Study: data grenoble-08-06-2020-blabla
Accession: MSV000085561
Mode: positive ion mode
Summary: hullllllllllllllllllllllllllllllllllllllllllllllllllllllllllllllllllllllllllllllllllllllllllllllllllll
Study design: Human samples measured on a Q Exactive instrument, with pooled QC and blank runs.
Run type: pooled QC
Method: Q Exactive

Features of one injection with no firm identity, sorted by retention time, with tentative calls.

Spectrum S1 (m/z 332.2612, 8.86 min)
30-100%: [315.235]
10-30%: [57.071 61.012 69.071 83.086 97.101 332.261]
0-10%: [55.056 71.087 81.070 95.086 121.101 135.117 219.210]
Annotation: By mass alone: 121.101 C9H13+, 97.101 C7H13+, 95.086 C7H11+, 83.086 C6H11+, 81.070 C6H9+. No formula scored well. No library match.

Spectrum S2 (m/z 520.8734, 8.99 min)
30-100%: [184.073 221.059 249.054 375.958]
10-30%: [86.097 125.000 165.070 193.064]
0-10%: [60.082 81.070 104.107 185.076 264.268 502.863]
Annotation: By mass alone: 104.107 C5H14NO+, 86.097 C5H12N+. No formula scored well. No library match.

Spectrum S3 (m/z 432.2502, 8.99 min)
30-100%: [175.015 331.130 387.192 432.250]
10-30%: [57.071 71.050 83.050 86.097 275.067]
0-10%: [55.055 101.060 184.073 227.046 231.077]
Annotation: By mass alone: 101.060 C5H9O2+, 86.097 C5H12N+, 83.050 C5H7O+, 71.050 C4H7O+. No formula scored well. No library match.
